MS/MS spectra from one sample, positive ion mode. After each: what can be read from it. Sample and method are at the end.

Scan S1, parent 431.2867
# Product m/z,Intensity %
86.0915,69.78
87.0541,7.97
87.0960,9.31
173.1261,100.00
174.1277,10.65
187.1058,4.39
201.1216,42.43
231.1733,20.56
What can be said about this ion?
Composition C20H39N4O6+; not identified further. This scan alone may not settle the call. Retention time: 3.9 min.

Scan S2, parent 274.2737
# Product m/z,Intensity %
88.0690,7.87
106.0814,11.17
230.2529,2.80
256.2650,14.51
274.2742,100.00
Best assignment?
Likely formula C16H35NO2 ([M+H]+, ion C16H36NO2+). Retention time: 6.3 min.

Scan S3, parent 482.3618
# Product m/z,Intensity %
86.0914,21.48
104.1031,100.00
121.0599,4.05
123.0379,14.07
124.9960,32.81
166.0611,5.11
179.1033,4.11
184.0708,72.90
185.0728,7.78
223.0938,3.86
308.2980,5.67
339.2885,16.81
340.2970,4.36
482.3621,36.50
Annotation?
Composition C24H53NO6P+; not identified further. This scan alone may not settle the call. Some main peaks are unassigned, so the spectrum may be mixed. Retention time: 7.9 min.

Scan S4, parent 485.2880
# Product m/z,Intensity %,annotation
85.0958,15.75,
98.9804,30.57,
104.1037,18.54,
123.0398,10.78,
123.0776,5.58,
123.1132,7.45,
124.9957,8.53,
155.0068,22.73,
166.0589,7.53,
173.0253,9.70,
184.0742,16.30,
197.0743,6.67,
313.2734,100.00,C19H37O3+
314.2775,14.82,
What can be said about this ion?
Likely the lipid LPG 16:0 (C22H45O9P, [M+H]+). This ion alone may not settle the call. (p = 0.72). Retention time: 8.0 min.

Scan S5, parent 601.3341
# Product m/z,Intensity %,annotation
123.0409,12.25,
155.0079,5.73,
181.0803,8.86,
209.0768,5.91,
283.1137,5.13,
341.3068,100.00,C21H41O3+
342.3103,23.63,
Best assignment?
A weak lead: LPI 18:0, C27H53O12P, [M+H]+. (p = 0.52). Retention time: 8.4 min.

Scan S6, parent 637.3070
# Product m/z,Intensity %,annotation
147.1140,17.37,
239.0457,6.48,
295.1094,4.32,
337.0245,58.64,
338.0273,7.20,
393.0870,59.52,C15H23O8P2+
394.0880,11.92,
469.1181,8.22,C21H27O8P2+
525.1812,44.97,C25H35O8P2+
526.1835,12.43,
581.2443,100.00,C29H43O8P2+
582.2487,37.45,
583.2496,5.66,
637.3049,17.59,precursor
What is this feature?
Ion formula probably C33H51O8P2+. (p = 0.58). Retention time: 9.9 min.
Chance of each structure for C33H50O8P2 [M+H]+: 47% CC(C)(C)c1ccc(OP2(=O)OCC3(CO2)COP(=O)(Oc2ccc(C(C)(C)C)cc2C(C)(C)C)OC3)c(C(C)(C)C)c1 | 53% not listed

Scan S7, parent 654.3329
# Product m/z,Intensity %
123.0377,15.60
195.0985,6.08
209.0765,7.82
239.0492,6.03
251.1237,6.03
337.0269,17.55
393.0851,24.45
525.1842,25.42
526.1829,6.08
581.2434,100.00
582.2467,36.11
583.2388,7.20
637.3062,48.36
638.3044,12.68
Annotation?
Mass differences fit NH3 to 637.3062. Candidate ion formulas, none certain: C35H48N3O9+ (score 0.11, explains 91%). Retention time: 9.9 min.

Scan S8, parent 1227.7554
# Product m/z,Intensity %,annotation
138.0523,11.17,
168.0644,23.55,C8H10NO3+
184.0746,7.60,
186.0735,5.99,
204.0860,26.05,C8H14NO5+
264.2648,5.44,
366.1398,100.00,C14H24NO10+
367.1435,13.00,
368.1428,4.29,
502.4973,4.72,C34H64NO+
520.5089,18.47,
521.5111,10.09,
682.5692,3.80,
756.5444,5.27,C38H78NO13+
Annotation?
Tentatively CCCCCCCCCCCCCC=CC(O)C(COC1OC(CO)C(OC2OC(CO)C(OC3OC(CO)C(O)C(O)C3NC(C)=O)C(OC3OC(CO)C(O)C(O)C3O)C2O)C(O)C1O)NC(=O)CCCCCCCCCCCCCCC or a related isomer (C60H110N2O23, [M+H]+). (p = 0.52). Retention time: 10.9 min.

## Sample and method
Organism or sample type: Homo sapiens
Mass spectrometer: maXis
Material: sputum
Method: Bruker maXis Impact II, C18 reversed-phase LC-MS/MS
Extract: ethyl acetate and methanol
Clinical group: cystic fibrosis
Project: Longitudinal CF Sputum Samples
